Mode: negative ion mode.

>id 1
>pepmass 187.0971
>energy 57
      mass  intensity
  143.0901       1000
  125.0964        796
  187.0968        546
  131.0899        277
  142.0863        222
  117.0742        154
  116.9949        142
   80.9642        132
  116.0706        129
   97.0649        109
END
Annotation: The ion is C9H15O4-. Much of the strong signal is not assigned to this ion. The spectrum may be mixed. RT = 0.5 min

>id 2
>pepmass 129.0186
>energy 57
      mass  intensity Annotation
   85.0286       1000 C4H5O2- (loss of CO2)
   79.9563        264
   82.9603        164
   81.9523        161
  129.0184         98 C5H5O4- precursor
   80.9644         77
   90.0329         74
  110.9756         60
END
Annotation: Ion C5H5O4-, likely [M-H]- of C5H6O4; structure open. RT = 0.5 min.
Ranked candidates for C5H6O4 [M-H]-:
  Citraconic acid, CC(=CC(=O)O)C(=O)O 0.11
  Itaconic acid, C=C(CC(=O)O)C(=O)O 0.07
  2-(4-oxooxetan-2-yl)acetic acid, O=C(O)CC1CC(=O)O1 0.05
  3-acetyloxirane-2-carboxylic acid, CC(=O)C1OC1C(=O)O 0.03
  not listed 0.74

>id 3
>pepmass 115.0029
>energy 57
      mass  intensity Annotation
   71.0129       1000 C3H3O2- (loss of CO2)
  115.0025        106 C4H3O4- precursor
   68.1623         54
   65.1567         50
END
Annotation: The ion is C4H3O4-. A better scan would help confirm this. RT = 0.6 min

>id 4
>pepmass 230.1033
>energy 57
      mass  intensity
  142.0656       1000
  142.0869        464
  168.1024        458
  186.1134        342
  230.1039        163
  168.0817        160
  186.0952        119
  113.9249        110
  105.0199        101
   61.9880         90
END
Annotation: Ion C10H16NO5-, likely [M-H]- of C10H17NO5; structure open. RT = 0.6 min

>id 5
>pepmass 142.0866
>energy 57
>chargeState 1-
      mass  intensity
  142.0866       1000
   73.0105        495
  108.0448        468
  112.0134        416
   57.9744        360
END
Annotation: Tentative composition C7H12NO2-. May be an in-source fragment. RT = 0.6 min

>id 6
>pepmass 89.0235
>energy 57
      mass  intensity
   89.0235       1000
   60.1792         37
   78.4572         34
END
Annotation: Tentative composition C3H5O3-. May be an in-source fragment. RT = 0.6 min

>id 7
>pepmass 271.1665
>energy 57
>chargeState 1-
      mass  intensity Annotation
  271.1667       1000 C13H23N2O4- precursor
  130.0869        255 C6H12NO2-
  116.0711        225 C5H10NO2-
   88.0397        188 C3H6NO2-
  182.0820        184 C9H12NO3- (loss of C4H11NO)
  199.1811        172 C11H23N2O- (loss of C2O3)
  227.1400        162 C11H19N2O3- (loss of C2H4O)
  185.1655        128 C10H21N2O- (loss of C3H2O3)
  127.0509         89 C5H7N2O2-
  227.1035         74 C10H15N2O4- (loss of C3H8)
END
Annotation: Tentative composition C13H23N2O4-. Likely class: Carboxylic acids and derivatives. RT = 0.6 min.
Ranked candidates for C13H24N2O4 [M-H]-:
  CC(=O)NC(C(=O)NC(CC(C)C)C(=O)O)C(C)C 0.07
  CC(=O)NC(CC(C)C)C(=O)NC(C(=O)O)C(C)C 0.05
  not listed 0.88

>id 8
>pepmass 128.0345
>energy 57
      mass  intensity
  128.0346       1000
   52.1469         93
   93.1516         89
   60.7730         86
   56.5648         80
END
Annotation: Tentative composition C5H6NO3-. A better scan would help confirm this. RT = 0.6 min

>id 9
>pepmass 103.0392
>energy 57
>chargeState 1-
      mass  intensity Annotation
   59.0129       1000 C2H3O2- (loss of C2H4O)
  103.0390        226 C4H7O3- precursor
   73.0285        133 C3H5O2- (loss of CH2O)
   83.0761         34
   84.0120         33
   96.9795         32
   63.0323         31
   96.9710         29
   70.0042         28
END
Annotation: The ion is C4H7O3-. A better scan would help confirm this. RT = 0.6 min

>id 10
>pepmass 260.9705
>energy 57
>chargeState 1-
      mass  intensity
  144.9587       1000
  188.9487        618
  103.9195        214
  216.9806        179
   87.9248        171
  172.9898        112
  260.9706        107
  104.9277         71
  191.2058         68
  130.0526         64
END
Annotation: Likely inorganic or metal-containing ion. RT = 0.6 min

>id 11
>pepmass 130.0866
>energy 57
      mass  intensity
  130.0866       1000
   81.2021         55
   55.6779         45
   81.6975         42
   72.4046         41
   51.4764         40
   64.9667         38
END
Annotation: The ion is C6H12NO2-. A better scan would help confirm this. RT = 0.6 min

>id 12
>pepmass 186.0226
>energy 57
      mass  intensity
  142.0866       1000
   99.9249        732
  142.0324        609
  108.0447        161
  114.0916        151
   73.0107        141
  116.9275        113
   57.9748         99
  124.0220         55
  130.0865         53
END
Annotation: Tentative composition C7H8NO3S-. Much of the strong signal is not assigned to this ion. The spectrum may be mixed. RT = 0.6 min

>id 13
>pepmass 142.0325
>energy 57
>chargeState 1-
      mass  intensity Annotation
  142.0323       1000 C6H8NOS- precursor
   73.0107        781 C3H5S- (loss of C3H3NO)
  124.0212        533 C6H6NS- (loss of H2O)
   57.9745        332 CNS- (loss of C5H8O)
END
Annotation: Ion C6H8NOS-, likely [M-H]- of C6H9NOS; structure open. RT = 0.6 min

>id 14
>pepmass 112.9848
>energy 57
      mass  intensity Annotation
   68.9948       1000 CF3- (loss of CO2)
   97.9298         66
  112.9847         45 C2F3O2- precursor
END
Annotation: [M-H]- of C2HF3O2, probably Trifluoroacetic acid, O=C(O)C(F)(F)F. Likely class: Carboxylic acids and derivatives. RT = 0.6 min.
Ranked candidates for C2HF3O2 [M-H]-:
  Trifluoroacetic acid, O=C(O)C(F)(F)F 0.82
  not listed 0.18

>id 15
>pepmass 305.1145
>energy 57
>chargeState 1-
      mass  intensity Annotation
  259.1087       1000 C14H15N2O3- (loss of CH2O2)
   79.9563        570
  153.0645        383 C7H9N2O2-
   50.9323        305
END
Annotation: The ion is C15H17N2O5-. A better scan would help confirm this. RT = 0.6 min

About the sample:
Instrument: Thermo Q Exactive HF hybrid Orbitrap
Study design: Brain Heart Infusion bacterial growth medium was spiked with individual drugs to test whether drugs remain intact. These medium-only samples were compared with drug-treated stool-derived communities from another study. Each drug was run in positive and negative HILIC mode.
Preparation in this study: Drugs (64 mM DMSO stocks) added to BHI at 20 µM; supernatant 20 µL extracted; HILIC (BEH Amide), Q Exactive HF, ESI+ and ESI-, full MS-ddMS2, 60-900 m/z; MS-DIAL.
Run details: dose: 20 µM; treatment: Tamoxifen; medium: Brain Heart Infusion; run type: medium control; material: bacterial growth medium
Title: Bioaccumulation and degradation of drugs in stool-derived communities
